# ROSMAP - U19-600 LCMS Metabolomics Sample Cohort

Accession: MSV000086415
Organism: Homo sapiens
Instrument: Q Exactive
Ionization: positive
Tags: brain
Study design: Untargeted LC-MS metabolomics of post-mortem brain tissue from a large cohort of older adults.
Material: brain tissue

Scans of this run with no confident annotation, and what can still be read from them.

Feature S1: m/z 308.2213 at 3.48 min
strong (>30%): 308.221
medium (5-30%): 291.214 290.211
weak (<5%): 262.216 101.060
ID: Fragments: 262.216 C17H28NO+, 101.060 C5H9O2+. Ion formula C18H30NO3+; adduct and structure open.

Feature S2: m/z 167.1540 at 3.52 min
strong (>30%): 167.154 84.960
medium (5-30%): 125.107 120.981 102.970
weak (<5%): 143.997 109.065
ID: Ion formula probably C10H19N2+. The call may need more than this one scan. Much of the strong signal is not assigned to this ion.

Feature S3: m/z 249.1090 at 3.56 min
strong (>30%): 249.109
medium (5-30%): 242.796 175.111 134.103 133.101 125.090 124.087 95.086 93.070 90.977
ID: Ion formula probably C12H18NaO4+. A better scan would help confirm this.

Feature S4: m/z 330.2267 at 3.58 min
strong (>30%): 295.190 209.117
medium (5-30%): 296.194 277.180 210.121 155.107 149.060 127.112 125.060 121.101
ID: Fragment formulas: 295.190 C17H27O4+, 277.180 C17H25O3+. Likely formula C17H28O5 ([M+NH4]+, ion C17H32NO5+). Estimated probability 0.81.

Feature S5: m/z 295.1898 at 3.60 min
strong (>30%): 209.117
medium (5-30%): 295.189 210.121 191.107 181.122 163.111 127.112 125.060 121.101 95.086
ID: Main product ions: 209.117 C12H17O3+, 127.112 C8H15O+. Likely formula C17H26O4 ([M+H]+, ion C17H27O4+). Estimated probability 0.86.

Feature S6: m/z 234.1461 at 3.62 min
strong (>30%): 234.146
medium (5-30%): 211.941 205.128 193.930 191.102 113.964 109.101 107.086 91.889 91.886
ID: Reads as inorganic or metal-containing ion. A better scan would help confirm this. Estimated probability 0.78.

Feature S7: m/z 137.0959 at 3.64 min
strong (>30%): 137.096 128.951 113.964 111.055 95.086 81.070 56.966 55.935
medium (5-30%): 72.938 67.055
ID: Likely formula C9H12O ([M+H]+, ion C9H13O+). Much of the strong signal is not assigned to this ion.

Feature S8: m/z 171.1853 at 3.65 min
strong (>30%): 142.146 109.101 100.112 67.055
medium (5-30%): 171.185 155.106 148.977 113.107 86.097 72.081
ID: Fragments: 113.107 C6H13N2+, 100.112 C6H14N+, 72.081 C4H10N+, 67.055 C5H7+. Likely formula C10H22N2 ([M+H]+, ion C10H23N2+). Estimated probability 0.84.

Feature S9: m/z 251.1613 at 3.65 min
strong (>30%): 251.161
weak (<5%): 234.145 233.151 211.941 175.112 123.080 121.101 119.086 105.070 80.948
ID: Assigned ions: 233.151 C13H22NaO2+, 121.101 C9H13+, 119.086 C9H11+. Ion formula probably C13H24NaO3+. Estimated probability 0.65.

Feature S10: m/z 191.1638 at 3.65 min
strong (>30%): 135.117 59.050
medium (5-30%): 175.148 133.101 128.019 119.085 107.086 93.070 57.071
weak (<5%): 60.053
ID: Fragment formulas: 107.086 C8H11+, 59.050 C3H7O+, 57.071 C4H9+. Likely formula C10H22O3 ([M+H]+, ion C10H23O3+). Likely class: Organooxygen compounds. Estimated probability 0.86.
Possible structures for C10H22O3 [M+H]+ (probability): 1-(1-butoxypropan-2-yloxy)propan-2-ol, CCCCOCC(C)OCC(C)O: 0.17 | not listed: 0.83

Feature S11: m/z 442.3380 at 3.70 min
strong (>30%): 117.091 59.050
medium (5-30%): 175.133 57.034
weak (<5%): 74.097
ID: Fragment formulas: 175.133 C9H19O3+, 117.091 C6H13O2+, 59.050 C3H7O+. [M+NH4]+ of C21H44O8, probably PPG (7), CC(O)COC(C)COC(C)COC(C)COC(C)COC(C)COC(C)CO. Likely class: Organooxygen compounds. Estimated probability 0.83.
Possible structures for C21H44O8 [M+NH4]+ (probability): PPG (7), CC(O)COC(C)COC(C)COC(C)COC(C)COC(C)COC(C)CO: 0.83 | CC(O)COCC(C)OCC(C)OCC(C)OCC(C)OCC(C)OCC(C)O: 0.03 | not listed: 0.14

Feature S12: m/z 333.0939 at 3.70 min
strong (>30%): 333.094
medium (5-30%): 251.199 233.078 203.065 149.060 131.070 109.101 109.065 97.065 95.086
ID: Main product ions: 233.078 C11H14NaO4+, 149.060 C9H9O2+, 109.101 C8H13+, 95.086 C7H11+. Ion formula probably C15H18NaO7+. Estimated probability 0.55.

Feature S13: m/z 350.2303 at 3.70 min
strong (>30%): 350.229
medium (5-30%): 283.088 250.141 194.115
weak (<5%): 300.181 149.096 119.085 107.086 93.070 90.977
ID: Ion formula probably C18H33NNaO4+. A better scan would help confirm this. Estimated probability 0.83.

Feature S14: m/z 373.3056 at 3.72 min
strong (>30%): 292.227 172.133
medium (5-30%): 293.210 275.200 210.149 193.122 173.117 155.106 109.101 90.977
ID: Ion formula probably C20H41N2O4+. This ion alone may not settle the call. Estimated probability 0.64.

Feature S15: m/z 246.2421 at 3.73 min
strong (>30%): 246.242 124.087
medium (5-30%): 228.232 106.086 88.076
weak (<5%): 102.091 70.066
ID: Ion formula C14H32NO2+; adduct and structure open.

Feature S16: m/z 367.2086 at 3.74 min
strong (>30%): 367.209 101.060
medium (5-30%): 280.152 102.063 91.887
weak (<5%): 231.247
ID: Ion formula probably C18H32NaO6+. Estimated probability 0.74.

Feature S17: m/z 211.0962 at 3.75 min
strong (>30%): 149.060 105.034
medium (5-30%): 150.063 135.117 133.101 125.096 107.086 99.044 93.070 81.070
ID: Assigned ions: 149.060 C9H9O2+, 133.101 C10H13+, 125.096 C8H13O+, 105.034 C7H5O+, 93.070 C7H9+, 81.070 C6H9+. [M+H]+ of C11H14O4, probably 2-(2-Hydroxyethoxy)ethyl benzoate, O=C(OCCOCCO)c1ccccc1. Likely class: Benzene and substituted derivatives. Estimated probability 0.72.
Possible structures for C11H14O4 [M+H]+ (probability): 2-(2-Hydroxyethoxy)ethyl benzoate, O=C(OCCOCCO)c1ccccc1: 0.72 | not listed: 0.28

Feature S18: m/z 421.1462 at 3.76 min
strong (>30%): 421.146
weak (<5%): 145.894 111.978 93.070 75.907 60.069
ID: Ion formula C19H26NaO9+; adduct and structure open. This ion alone may not settle the call.

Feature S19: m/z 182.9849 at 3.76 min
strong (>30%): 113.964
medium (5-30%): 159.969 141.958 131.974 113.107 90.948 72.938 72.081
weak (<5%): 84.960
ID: Reads as inorganic or metal-containing ion. Estimated probability 0.80.

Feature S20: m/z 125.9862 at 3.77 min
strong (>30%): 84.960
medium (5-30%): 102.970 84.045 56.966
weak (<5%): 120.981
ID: Probably not a sample metabolite as such: calcium adduct ion, CaC3H4NO2+. Estimated probability 0.65.

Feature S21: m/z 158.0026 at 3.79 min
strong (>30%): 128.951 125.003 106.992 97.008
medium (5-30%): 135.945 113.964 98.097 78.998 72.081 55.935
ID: Unknown.

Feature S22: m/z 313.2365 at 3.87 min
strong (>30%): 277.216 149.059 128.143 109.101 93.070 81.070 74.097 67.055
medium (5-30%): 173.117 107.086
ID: Fragment formulas: 149.059 C9H9O2+, 109.101 C8H13+, 67.055 C5H7+. Likely formula C18H32O4 ([M+H]+, ion C18H33O4+). Estimated probability 0.79.

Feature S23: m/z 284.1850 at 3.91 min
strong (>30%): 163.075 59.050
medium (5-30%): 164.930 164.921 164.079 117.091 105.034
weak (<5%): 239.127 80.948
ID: Assigned ions: 117.091 C6H13O2+, 105.034 C7H5O+, 59.050 C3H7O+. Ion formula probably C15H26NO4+. Much of the strong signal is not assigned to this ion.

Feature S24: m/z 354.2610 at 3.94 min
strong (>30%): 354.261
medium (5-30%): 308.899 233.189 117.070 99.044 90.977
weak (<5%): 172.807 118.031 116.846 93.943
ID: Ion formula C18H37NNaO4+; adduct and structure open. This ion alone may not settle the call.

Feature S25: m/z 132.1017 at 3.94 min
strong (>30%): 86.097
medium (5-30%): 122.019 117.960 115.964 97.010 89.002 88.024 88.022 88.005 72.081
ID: Main product ions: 86.097 C5H12N+, 72.081 C4H10N+. Tentatively Leucine, CC(C)CC(N)C(=O)O or a related isomer (C6H13NO2, [M+H]+). Likely class: Carboxylic acids and derivatives. Estimated probability 0.65.
Possible structures for C6H13NO2 [M+H]+ (probability): Leucine, CC(C)CC(N)C(=O)O: 0.65 | Isoleucine, CCC(C)C(N)C(=O)O: 0.08 | not listed: 0.27

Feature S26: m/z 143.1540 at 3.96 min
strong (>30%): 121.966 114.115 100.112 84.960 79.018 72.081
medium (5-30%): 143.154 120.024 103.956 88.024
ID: Main product ions: 100.112 C6H14N+, 72.081 C4H10N+. Likely formula C8H18N2 ([M+H]+, ion C8H19N2+). Estimated probability 0.73.

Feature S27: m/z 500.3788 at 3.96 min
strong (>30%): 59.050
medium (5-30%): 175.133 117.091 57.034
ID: Peaks explained: 175.133 C9H19O3+, 117.091 C6H13O2+, 59.050 C3H7O+, 57.034 C3H5O+. [M+NH4]+ of C24H50O9, probably PPG (8), CC(O)COC(C)COC(C)COC(C)COC(C)COC(C)COC(C)COC(C)CO. Likely class: Organooxygen compounds. Estimated probability 0.70.
Possible structures for C24H50O9 [M+NH4]+ (probability): PPG (8), CC(O)COC(C)COC(C)COC(C)COC(C)COC(C)COC(C)COC(C)CO: 0.70 | CC(O)COC(C)COC(C)COC(C)COCC(C)OCC(C)OCC(C)OCC(C)O: 0.06 | not listed: 0.24

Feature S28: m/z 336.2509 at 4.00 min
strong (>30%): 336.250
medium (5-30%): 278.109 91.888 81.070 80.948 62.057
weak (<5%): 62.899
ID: Ion formula C18H35NNaO3+; adduct and structure open. This ion alone may not settle the call.

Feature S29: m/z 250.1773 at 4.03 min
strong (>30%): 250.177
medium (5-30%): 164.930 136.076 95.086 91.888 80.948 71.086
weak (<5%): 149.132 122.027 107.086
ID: Ion formula C13H25NNaO2+; adduct and structure open. This ion alone may not settle the call.

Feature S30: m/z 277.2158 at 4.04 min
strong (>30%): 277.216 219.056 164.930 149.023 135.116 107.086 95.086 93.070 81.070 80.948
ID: Fragment formulas: 95.086 C7H11+, 93.070 C7H9+, 81.070 C6H9+. Ion formula C18H29O2+; adduct and structure open. Estimated probability 0.99.
